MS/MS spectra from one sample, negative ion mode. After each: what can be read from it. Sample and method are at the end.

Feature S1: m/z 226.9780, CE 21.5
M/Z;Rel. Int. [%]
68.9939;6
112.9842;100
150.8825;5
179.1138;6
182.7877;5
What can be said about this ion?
Reads as inorganic or metal-containing ion. This scan alone may not settle the call. Estimated probability 0.78. Retention 2.9 min.

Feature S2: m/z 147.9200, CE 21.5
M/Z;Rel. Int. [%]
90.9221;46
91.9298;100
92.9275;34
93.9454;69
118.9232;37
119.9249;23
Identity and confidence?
Reads as inorganic or metal-containing ion. Estimated probability 0.80. Retention 2.8 min.

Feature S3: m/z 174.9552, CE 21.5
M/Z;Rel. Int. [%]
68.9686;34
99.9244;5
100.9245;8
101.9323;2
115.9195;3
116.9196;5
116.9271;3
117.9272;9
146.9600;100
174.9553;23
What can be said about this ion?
Reads as inorganic or metal-containing ion. Estimated probability 0.80. Retention 2.9 min.

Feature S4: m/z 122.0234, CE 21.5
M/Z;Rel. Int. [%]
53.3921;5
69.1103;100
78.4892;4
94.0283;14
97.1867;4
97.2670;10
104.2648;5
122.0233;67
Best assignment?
Reads as inorganic or metal-containing ion. This scan alone may not settle the call. Estimated probability 0.78. Retention 2.9 min.

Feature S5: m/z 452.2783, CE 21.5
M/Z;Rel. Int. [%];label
196.0374;8;C5H11NO5P-
214.0479;2;
255.2328;100;C16H31O2- (loss of C5H12NO5P)
452.2783;96;C21H43NO7P- precursor
Annotation?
Likely the lipid LPE 16:0 (C21H44NO7P, [M-H]-). Estimated probability 0.78. Retention 2.9 min.

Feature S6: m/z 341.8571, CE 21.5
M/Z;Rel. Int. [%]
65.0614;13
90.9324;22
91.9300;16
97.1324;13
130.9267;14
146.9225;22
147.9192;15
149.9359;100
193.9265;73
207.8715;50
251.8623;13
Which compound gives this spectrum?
Reads as inorganic or metal-containing ion. Estimated probability 0.80. Retention 2.9 min.

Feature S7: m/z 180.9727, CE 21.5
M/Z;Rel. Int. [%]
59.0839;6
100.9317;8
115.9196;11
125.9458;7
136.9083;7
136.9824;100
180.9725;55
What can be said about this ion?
Reads as inorganic or metal-containing ion. This scan alone may not settle the call. Estimated probability 0.78. Retention 2.9 min.

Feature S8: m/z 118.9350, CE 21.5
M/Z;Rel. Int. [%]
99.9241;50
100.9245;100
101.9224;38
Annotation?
Reads as inorganic or metal-containing ion. This scan alone may not settle the call. Estimated probability 0.78. The spectrum may be mixed. Retention 2.8 min.

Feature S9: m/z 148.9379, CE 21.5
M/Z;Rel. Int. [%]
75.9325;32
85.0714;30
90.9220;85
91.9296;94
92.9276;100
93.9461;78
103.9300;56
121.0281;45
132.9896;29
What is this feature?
Reads as inorganic or metal-containing ion. Estimated probability 0.80. The spectrum may be mixed. Retention 2.8 min.

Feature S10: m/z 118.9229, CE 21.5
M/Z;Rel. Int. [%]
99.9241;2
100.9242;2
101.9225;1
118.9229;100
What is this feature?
Reads as inorganic or metal-containing ion. Estimated probability 0.80. Retention 2.9 min.

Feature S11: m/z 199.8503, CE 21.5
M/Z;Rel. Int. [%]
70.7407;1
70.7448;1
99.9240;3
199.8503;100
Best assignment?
Reads as inorganic or metal-containing ion. This scan alone may not settle the call. Estimated probability 0.78. Retention 2.9 min.

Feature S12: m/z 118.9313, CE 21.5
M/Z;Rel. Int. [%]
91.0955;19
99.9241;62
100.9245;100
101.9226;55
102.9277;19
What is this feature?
Reads as inorganic or metal-containing ion. Estimated probability 0.80. The spectrum may be mixed. Retention 2.9 min.

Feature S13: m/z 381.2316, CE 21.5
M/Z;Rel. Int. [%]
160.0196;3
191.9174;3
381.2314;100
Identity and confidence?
Ion formula probably C18H37O6S-. This ion alone may not settle the call. Estimated probability 0.59. Retention 2.8 min.

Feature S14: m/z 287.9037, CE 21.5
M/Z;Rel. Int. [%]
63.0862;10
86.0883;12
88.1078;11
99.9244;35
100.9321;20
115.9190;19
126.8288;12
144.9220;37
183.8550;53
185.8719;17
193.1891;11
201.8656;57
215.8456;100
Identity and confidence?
Reads as inorganic or metal-containing ion. Estimated probability 0.80. Retention 2.9 min.

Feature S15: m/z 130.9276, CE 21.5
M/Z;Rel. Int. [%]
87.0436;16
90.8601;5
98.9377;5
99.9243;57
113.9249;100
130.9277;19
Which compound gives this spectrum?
Reads as inorganic or metal-containing ion. Estimated probability 0.80. Retention 2.9 min.

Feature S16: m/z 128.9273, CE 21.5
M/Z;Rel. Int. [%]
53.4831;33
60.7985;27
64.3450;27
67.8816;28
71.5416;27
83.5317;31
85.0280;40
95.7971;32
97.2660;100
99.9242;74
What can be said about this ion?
Reads as inorganic or metal-containing ion. This scan alone may not settle the call. Estimated probability 0.78. The spectrum may be mixed. Retention 3.0 min.

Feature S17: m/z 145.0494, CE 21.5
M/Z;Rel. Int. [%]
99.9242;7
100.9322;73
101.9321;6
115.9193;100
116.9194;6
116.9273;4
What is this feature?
Reads as inorganic or metal-containing ion. Estimated probability 0.80. The spectrum may be mixed. Retention 2.8 min.

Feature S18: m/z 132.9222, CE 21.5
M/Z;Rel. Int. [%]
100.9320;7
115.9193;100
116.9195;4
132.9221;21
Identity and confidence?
Reads as inorganic or metal-containing ion. This scan alone may not settle the call. Estimated probability 0.78. Retention 2.9 min.

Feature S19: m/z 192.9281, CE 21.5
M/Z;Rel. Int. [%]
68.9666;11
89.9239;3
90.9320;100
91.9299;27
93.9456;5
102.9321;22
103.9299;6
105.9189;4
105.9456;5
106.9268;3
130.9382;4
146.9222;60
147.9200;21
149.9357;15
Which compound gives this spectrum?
Reads as inorganic or metal-containing ion. Estimated probability 0.80. Retention 2.9 min.

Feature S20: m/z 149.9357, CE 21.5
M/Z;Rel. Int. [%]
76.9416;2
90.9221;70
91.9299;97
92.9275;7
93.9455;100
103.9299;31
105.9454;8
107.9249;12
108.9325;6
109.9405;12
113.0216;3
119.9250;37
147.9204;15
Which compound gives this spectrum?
Reads as inorganic or metal-containing ion. Estimated probability 0.80. Retention 2.9 min.

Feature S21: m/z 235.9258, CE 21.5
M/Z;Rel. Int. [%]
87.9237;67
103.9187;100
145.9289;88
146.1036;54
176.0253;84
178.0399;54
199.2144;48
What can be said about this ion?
Reads as inorganic or metal-containing ion. This scan alone may not settle the call. Estimated probability 0.78. Retention 2.8 min.

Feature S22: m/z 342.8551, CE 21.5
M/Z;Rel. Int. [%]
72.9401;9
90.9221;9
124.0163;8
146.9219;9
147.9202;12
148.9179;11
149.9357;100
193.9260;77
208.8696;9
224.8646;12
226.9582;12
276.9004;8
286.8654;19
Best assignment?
Reads as inorganic or metal-containing ion. Estimated probability 0.80. Retention 2.9 min.

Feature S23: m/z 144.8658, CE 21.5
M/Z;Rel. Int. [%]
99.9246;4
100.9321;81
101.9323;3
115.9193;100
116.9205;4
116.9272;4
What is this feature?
Reads as inorganic or metal-containing ion. Estimated probability 0.80. The spectrum may be mixed. Retention 2.8 min.

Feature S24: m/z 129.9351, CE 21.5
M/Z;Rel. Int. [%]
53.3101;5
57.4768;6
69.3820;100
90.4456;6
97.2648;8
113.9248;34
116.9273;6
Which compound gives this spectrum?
Reads as inorganic or metal-containing ion. This scan alone may not settle the call. Estimated probability 0.78. Retention 2.8 min.

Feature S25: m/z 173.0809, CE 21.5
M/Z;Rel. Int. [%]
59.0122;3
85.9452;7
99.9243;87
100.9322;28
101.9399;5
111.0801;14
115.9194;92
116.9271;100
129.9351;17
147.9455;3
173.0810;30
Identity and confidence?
Reads as inorganic or metal-containing ion. Estimated probability 0.80. Retention 2.8 min.

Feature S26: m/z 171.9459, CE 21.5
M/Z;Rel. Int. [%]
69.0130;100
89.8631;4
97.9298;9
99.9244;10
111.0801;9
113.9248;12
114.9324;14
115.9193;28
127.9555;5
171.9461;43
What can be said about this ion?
Reads as inorganic or metal-containing ion. Estimated probability 0.65. Retention 2.9 min.

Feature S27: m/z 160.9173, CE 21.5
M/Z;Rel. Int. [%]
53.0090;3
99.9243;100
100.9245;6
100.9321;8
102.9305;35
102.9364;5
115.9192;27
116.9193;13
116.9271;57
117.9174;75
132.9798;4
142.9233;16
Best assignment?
Reads as inorganic or metal-containing ion. Estimated probability 0.80. The spectrum may be mixed. Retention 2.8 min.

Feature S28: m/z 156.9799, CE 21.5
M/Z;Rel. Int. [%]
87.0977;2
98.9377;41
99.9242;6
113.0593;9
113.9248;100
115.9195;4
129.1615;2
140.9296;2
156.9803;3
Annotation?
Reads as inorganic or metal-containing ion. Estimated probability 0.80. Retention 2.8 min.

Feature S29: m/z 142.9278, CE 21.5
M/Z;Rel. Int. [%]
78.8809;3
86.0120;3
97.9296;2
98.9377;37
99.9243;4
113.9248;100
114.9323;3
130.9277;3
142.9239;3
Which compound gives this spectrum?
Reads as inorganic or metal-containing ion. Estimated probability 0.80. Retention 2.9 min.

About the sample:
Organism: Solanum lycopersicum
MS platform: Thermo Q Exactive Plus Orbitrap
Material: roots
Method: C30 reversed phase, negative mode
Strain: Moneymaker
Extract: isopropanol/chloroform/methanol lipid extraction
Treatment: control (no waterlogging)
Sample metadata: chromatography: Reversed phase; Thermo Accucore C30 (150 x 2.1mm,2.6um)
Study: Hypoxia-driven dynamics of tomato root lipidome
